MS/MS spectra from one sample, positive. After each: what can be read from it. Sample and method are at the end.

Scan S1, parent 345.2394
345.241;100 [precursor] | 163.075;10 [C10H11O2+] | 105.032;2 [C7H5O+] | 89.057;1 | 143.103;1 | 99.041;1 [C3H8NaO2+] | 151.090;1 | 308.295;1 | 111.114;1 | 289.110;1 | 315.117;1 | 147.116;1 [C11H15+] | 203.146;1 | 238.008;1 | 111.077;1 [C5H12NaO+] | 133.083;1 | 263.250;1 | 149.060;1 [C9H9O2+]
Call: C20H34NaO3+; most likely C20H34O3 as [M+Na]+. No structure assigned. This ion alone may not settle the call. Elutes at 316 s.

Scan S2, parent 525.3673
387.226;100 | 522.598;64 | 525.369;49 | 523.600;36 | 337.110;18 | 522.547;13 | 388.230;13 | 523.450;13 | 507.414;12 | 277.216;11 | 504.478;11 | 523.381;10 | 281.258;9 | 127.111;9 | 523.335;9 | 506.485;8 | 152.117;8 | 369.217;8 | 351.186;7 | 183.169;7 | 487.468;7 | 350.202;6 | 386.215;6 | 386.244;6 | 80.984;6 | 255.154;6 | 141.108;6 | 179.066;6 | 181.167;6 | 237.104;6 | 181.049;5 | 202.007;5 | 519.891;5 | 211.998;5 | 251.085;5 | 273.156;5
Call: Best ion formula, uncertain: C32H49N2O4+. Some main peaks are unassigned, so the spectrum may be mixed. Elutes at 370 s.

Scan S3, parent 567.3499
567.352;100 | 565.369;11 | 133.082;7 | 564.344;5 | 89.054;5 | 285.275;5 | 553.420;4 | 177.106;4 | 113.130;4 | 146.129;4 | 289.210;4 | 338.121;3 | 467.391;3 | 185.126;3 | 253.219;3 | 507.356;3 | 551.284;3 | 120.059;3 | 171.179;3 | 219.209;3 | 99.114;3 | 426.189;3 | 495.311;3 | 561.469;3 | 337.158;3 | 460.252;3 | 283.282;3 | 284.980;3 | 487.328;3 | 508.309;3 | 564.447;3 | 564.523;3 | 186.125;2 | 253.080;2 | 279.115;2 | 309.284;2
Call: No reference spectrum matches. Formula: undetermined. Fragments with one fitting formula: 146.129 C6H16N3O+, 113.130 C8H17+. Elutes at 306 s.

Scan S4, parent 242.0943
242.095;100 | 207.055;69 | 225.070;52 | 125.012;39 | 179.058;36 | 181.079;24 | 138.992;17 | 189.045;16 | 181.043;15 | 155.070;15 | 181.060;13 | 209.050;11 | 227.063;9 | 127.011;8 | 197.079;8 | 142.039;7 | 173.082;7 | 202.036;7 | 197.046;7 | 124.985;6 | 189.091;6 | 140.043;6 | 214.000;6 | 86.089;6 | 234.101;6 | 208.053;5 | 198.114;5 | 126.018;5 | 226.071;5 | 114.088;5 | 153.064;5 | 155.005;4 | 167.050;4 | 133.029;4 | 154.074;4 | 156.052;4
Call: Best ion formula, uncertain: C12H17ClNO2+. Elutes at 115 s.

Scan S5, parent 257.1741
221.152;100 [C14H21O2+] | 239.163;85 [C14H23O3+] | 109.096;27 | 161.125;27 | 203.141;26 [C14H19O+] | 125.058;24 [C7H9O2+] | 222.151;20 | 175.144;17 | 97.059;15 | 185.133;15 [C14H17+] | 139.075;13 [C8H11O2+] | 135.074;12 | 257.177;11 | 147.114;11 | 171.040;10 | 207.109;10 | 97.099;9 | 87.047;8 | 176.149;8 | 95.080;7 | 129.057;7 | 145.104;7 | 212.198;7 | 107.083;7 | 113.048;7 | 170.096;7 | 181.122;7 [C11H17O2+] | 196.167;7 | 115.041;7 | 144.075;6 | 159.116;6 [C12H15+] | 186.129;6 | 127.071;6 | 143.082;6 | 201.125;6 | 240.164;6
Call: Best ion formula, uncertain: C14H25O4+. Elutes at 188 s.

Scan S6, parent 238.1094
120.077;100 | 192.101;87 [C11H14NO2+] | 166.087;28 [C9H12NO2+] | 238.106;22 [precursor] | 163.077;13 | 179.061;11 | 229.065;10 | 146.100;10 | 184.087;9 | 147.050;9 | 109.073;8 | 203.111;8 | 226.937;8 | 200.036;7 | 215.060;7 | 90.058;7 | 147.112;7 | 173.117;7 | 183.094;6 | 201.075;6 | 117.090;6 [C6H13O2+] | 155.118;6 | 175.145;6 | 193.101;6 | 166.024;5 | 196.913;5 | 121.079;5 | 179.105;5 [C11H15O2+] | 197.086;5 | 230.069;5 | 230.187;5 | 156.051;4 | 187.072;4 | 191.032;4 | 161.999;4 | 175.107;4
Call: C12H16NO4+; most likely C12H15NO4 as [M+H]+. No structure assigned. Class: Carboxylic acids and derivatives. Elutes at 158 s.
Chance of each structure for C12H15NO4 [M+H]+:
N-lactoyl-phenylalanine, CC(O)C(=O)NC(Cc1ccccc1)C(=O)O, p=22%
other, p=78%

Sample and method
Source: Homo sapiens
MS platform: maXis
Clinical group: healthy
Material: skin
Study: DrugMetabolism
